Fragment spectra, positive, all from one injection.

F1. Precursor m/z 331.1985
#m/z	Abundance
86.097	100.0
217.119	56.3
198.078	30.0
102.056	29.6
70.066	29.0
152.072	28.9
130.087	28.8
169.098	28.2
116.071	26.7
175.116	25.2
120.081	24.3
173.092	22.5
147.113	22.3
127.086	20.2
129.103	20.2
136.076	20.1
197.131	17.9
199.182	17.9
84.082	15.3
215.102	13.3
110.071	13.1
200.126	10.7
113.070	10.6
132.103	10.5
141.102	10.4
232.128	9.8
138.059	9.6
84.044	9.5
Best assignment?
Tentatively Asn-Val-Val, CC(C)C(NC(=O)C(NC(=O)C(N)CC(N)=O)C(C)C)C(=O)O or a related isomer (C14H26N4O5, [M+H]+). A better scan would help confirm this. It comes off at 160 s.
Chance of each structure for C14H26N4O5 [M+H]+: Asn-Val-Val, CC(C)C(NC(=O)C(NC(=O)C(N)CC(N)=O)C(C)C)C(=O)O 0.51; something else 0.49

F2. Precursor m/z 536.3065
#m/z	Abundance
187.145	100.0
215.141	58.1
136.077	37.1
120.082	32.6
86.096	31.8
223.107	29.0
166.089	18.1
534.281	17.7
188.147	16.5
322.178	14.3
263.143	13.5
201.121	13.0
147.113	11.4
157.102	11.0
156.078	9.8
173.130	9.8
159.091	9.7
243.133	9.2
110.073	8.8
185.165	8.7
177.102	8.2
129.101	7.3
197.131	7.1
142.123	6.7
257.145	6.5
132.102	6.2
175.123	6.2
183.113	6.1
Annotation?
Tentative composition C26H42N5O7+. This spectrum alone may not be enough to confirm it. It comes off at 231 s.

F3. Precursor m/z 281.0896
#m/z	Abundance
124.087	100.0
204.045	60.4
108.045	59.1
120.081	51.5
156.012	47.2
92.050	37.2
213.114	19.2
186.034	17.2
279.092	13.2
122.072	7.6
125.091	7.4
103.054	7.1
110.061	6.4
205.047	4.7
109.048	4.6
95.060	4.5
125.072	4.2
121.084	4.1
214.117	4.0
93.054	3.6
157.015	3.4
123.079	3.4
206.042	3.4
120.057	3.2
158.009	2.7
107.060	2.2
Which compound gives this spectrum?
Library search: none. No formula scored well. Fragments with one fitting formula: 120.081 C8H10N+, 103.054 C8H7+, 92.050 C6H6N+. It comes off at 195 s.

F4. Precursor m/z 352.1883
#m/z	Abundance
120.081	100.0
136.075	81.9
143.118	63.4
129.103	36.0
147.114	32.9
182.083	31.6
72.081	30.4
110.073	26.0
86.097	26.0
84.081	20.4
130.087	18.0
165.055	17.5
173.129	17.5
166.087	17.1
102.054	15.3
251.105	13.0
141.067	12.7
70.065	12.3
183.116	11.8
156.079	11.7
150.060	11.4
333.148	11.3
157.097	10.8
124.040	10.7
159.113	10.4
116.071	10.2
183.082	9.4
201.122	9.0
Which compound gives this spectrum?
Tentative composition C17H26N3O5+. It comes off at 162 s.
Chance of each structure for C17H25N3O5 [M+H]+: Gly-Leu-Tyr, CC(C)CC(NC(=O)CN)C(=O)NC(Cc1ccc(O)cc1)C(=O)O 0.15; Val-Ala-Tyr, CC(NC(=O)C(N)C(C)C)C(=O)NC(Cc1ccc(O)cc1)C(=O)O 0.04; something else 0.81

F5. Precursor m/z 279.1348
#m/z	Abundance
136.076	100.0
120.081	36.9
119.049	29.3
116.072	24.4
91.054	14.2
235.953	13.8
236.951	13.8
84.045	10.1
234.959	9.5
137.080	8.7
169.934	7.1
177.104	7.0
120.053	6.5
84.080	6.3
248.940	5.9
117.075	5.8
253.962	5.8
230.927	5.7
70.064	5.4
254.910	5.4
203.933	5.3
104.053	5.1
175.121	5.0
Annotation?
Fragment formulas: 136.076 C8H10NO+, 120.081 C8H10N+, 119.049 C8H7O+, 91.054 C7H7+. Tentatively tyrosyl-proline, NC(Cc1ccc(O)cc1)C(=O)N1CCCC1C(=O)O or a related isomer (C14H18N2O4, [M+H]+). Likely class: Carboxylic acids and derivatives. It comes off at 134 s.
Chance of each structure for C14H18N2O4 [M+H]+: tyrosyl-proline, NC(Cc1ccc(O)cc1)C(=O)N1CCCC1C(=O)O 0.63; NC(Cc1ccccc1)C(=O)N1CC(O)CC1C(=O)O 0.04; something else 0.33

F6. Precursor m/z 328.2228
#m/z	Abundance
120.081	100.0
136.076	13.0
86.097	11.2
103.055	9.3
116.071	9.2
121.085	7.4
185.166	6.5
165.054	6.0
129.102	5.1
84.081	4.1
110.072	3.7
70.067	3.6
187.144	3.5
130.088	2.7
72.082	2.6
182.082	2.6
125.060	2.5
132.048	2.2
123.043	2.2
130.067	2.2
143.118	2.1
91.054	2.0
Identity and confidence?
Likely formula C16H29N3O4 ([M+H]+, ion C16H30N3O4+). A better scan would help confirm this. It comes off at 178 s.
Chance of each structure for C16H29N3O4 [M+H]+: Leu-Val-Pro, CC(C)CC(N)C(=O)NC(C(=O)N1CCCC1C(=O)O)C(C)C 0.15; Ile-Val-Pro, CCC(C)C(N)C(=O)NC(C(=O)N1CCCC1C(=O)O)C(C)C 0.07; Val-Ile-Pro, CCC(C)C(NC(=O)C(N)C(C)C)C(=O)N1CCCC1C(=O)O 0.06; Val-Leu-Pro, CC(C)CC(NC(=O)C(N)C(C)C)C(=O)N1CCCC1C(=O)O 0.05; something else 0.67

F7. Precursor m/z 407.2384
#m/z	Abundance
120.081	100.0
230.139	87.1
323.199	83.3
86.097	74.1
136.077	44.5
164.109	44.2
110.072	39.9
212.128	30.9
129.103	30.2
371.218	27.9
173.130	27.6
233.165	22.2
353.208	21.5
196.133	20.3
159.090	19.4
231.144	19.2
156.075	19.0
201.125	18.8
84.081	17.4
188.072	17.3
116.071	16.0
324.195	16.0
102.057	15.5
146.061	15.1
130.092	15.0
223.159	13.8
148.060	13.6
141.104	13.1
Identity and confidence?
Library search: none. Candidate ion formulas, none certain: C18H35N2O8+ (score 0.14, explains 79%). Losses from the precursor: 2 H2O to 371.218. Fragments with one fitting formula: 136.077 C8H10NO+, 120.081 C8H10N+, 86.097 C5H12N+. It comes off at 186 s.

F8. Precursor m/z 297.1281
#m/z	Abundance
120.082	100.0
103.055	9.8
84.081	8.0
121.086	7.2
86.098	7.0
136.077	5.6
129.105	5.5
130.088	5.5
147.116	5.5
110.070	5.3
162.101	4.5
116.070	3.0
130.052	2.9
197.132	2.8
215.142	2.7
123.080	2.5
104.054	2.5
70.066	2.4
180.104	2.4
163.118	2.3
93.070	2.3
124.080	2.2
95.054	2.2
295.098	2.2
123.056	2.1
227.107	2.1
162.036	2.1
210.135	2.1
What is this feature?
Peaks explained: 120.082 C8H10N+, 103.055 C8H7+, 84.081 C5H10N+. Tentatively H-Phe-Met-OH, CSCCC(NC(=O)C(N)Cc1ccccc1)C(=O)O or a related isomer (C14H20N2O3S, [M+H]+). Likely class: Carboxylic acids and derivatives. It comes off at 185 s.
Chance of each structure for C14H20N2O3S [M+H]+: H-Phe-Met-OH, CSCCC(NC(=O)C(N)Cc1ccccc1)C(=O)O 0.68; something else 0.32

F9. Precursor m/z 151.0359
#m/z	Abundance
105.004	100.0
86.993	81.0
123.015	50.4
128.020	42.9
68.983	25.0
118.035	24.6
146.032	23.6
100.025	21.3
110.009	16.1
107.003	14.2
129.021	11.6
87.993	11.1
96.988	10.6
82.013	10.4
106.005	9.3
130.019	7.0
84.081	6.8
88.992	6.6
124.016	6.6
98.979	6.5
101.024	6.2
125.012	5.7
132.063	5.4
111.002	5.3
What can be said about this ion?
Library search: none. No formula scored well. Fragments with one fitting formula: 101.024 C4H5O3+. It comes off at 15 s.

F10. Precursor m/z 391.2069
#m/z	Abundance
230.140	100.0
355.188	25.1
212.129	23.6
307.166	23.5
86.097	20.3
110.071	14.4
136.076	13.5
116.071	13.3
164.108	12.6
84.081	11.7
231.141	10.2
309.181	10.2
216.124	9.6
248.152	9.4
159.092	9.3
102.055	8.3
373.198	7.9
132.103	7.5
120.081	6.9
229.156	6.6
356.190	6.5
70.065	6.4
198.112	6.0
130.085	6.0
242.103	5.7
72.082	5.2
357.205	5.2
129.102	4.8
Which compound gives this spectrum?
Tentative composition C17H31N2O8+. A better scan would help confirm this. It comes off at 161 s.

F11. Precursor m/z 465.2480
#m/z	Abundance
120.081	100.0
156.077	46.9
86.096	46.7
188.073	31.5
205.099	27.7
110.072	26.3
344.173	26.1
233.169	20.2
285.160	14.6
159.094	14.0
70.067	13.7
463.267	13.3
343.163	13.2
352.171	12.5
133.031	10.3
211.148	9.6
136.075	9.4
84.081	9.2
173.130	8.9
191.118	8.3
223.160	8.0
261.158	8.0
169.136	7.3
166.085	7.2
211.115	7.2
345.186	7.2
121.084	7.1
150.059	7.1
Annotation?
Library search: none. No formula scored well. Fragments with one fitting formula: 120.081 C8H10N+, 86.096 C5H12N+, 84.081 C5H10N+. It comes off at 251 s.

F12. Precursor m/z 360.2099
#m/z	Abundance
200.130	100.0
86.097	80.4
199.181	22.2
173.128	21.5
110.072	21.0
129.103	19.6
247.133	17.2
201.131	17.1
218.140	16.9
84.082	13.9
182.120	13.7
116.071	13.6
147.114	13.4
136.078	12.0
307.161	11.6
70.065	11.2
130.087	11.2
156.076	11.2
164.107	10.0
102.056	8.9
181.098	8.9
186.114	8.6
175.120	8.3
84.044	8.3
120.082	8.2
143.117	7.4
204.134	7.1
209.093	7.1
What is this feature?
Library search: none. No formula scored well. Fragments with one fitting formula: 129.103 C6H13N2O+, 86.097 C5H12N+, 84.082 C5H10N+. It comes off at 166 s.

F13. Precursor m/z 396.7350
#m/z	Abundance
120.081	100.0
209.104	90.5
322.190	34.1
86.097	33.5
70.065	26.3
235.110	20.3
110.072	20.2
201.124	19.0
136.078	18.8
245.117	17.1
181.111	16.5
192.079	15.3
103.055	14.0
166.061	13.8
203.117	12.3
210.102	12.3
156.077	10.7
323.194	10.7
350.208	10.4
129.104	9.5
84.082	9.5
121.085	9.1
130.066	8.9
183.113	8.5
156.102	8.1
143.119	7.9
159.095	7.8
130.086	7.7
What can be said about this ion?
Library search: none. No formula scored well. Fragments with one fitting formula: 120.081 C8H10N+, 86.097 C5H12N+, 70.065 C4H8N+. It comes off at 220 s.

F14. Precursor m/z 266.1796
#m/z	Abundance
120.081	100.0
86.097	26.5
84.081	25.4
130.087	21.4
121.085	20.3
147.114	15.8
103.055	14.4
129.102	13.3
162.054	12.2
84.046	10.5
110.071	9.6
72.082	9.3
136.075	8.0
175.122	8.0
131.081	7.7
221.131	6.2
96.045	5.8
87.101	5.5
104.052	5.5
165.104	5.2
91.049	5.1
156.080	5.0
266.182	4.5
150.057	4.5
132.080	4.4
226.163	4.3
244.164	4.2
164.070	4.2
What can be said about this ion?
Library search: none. Candidate ion formulas, none certain: C12H28NO3S+ (score 0.23, explains 55%). Fragments with one fitting formula: 86.097 C5H12N+, 72.082 C4H10N+. It comes off at 166 s.

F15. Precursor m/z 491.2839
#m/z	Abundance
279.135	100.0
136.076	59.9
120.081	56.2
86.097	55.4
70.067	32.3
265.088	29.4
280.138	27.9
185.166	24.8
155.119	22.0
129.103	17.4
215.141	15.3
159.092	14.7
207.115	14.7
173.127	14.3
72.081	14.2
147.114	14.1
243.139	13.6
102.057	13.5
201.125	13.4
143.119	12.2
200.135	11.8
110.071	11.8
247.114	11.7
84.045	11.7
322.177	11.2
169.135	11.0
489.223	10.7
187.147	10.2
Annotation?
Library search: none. No formula scored well. Fragments with one fitting formula: 155.119 C8H15N2O+, 120.081 C8H10N+, 86.097 C5H12N+. It comes off at 203 s.

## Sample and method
Source: Mus musculus
Instrument: maXis
Preparation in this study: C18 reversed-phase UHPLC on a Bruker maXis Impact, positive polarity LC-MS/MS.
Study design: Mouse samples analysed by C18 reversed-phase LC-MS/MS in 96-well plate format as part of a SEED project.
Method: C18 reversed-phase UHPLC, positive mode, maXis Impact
Title: SEED - select analysis files
Tags: SEED
